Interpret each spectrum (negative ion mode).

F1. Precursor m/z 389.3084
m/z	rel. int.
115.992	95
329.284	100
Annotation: Composition C25H41O3-; not identified further. A better scan would help confirm this. RT = 543 s

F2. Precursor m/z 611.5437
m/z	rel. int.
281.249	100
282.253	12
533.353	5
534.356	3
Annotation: Formula candidates: C41H71O3- (score 0.16, explains 45%). RT = 548 s

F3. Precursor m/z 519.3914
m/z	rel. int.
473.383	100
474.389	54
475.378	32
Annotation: Tentative composition C28H55O8-. A better scan would help confirm this. RT = 552 s.
Peak formulas, by exact mass: m/z 473.383 C27H53O6- loss of CH2O2

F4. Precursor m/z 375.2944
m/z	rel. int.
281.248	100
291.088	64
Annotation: Tentative composition C21H43O3S-. Another ion of the same compound would help confirm this. RT = 554 s.
Peak formulas, by exact mass: m/z 281.248 C18H33O2- loss of C3H10OS

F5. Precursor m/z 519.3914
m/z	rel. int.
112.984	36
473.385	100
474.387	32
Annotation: Composition C28H55O8-; not identified further. A better scan would help confirm this. RT = 547 s.
Peak formulas, by exact mass: m/z 473.385 C27H53O6- loss of CH2O2

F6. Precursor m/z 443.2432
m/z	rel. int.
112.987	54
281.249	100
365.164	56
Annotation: Composition C26H35O6-; not identified further. A better scan would help confirm this. RT = 547 s

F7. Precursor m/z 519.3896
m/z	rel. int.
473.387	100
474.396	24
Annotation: Tentative composition C28H55O8-. RT = 556 s.
Peak formulas, by exact mass: m/z 473.387 C27H53O6- loss of CH2O2

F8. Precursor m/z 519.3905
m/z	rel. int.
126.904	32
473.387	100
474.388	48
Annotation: Composition C28H55O8-; not identified further. A better scan would help confirm this. RT = 554 s

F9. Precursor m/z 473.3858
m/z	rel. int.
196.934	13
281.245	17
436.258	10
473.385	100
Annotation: Tentative composition C27H53O6-. Another ion of the same compound would help confirm this. RT = 544 s

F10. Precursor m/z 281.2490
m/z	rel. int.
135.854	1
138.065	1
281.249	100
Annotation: Tentative composition C18H33O2-. A better scan would help confirm this. RT = 550 s

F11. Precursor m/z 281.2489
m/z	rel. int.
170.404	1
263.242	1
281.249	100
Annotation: Composition C18H33O2-; not identified further. A better scan would help confirm this. RT = 552 s

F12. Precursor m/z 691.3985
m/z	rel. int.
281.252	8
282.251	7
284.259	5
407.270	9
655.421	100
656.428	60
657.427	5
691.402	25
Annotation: C39H60ClO8-; most likely C39H60O8 as [M+Cl]-. No structure assigned. Likely class: Benzene and substituted derivatives. Another ion of the same compound would help confirm this. RT = 548 s.
Peak formulas, by exact mass: m/z 691.402 C39H60ClO8- (precursor); m/z 656.428 C39H60O8-•; m/z 655.421 C39H59O8- loss of HCl

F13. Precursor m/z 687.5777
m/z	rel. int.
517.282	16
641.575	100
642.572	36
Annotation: Tentative composition C40H79O8-. A better scan would help confirm this. RT = 554 s.
Peak formulas, by exact mass: m/z 641.575 C39H77O6- loss of CH2O2

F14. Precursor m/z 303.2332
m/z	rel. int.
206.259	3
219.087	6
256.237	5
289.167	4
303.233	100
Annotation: Tentative composition C20H31O2-. A better scan would help confirm this. RT = 545 s

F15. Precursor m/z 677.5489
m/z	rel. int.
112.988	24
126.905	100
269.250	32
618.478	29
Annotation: Reads as inorganic or metal-containing ion. A better scan would help confirm this. RT = 554 s

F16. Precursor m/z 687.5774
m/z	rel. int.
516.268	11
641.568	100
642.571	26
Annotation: Tentative composition C40H79O8-. A better scan would help confirm this. RT = 556 s

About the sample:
Organism or sample type: Asparagopsis taxiformis
MS platform: Bruker timsTOF
Study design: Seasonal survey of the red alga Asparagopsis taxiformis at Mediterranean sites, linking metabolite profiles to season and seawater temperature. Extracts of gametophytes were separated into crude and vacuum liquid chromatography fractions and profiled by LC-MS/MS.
Time: Winter
Sampling year: 2021
Material: gametophyte thalli
Sample metadata: chromatography: Reversed phase; Phenomenex Kinetex C18 (50 x 2.1mm,1.7um); sample source: sample
Title: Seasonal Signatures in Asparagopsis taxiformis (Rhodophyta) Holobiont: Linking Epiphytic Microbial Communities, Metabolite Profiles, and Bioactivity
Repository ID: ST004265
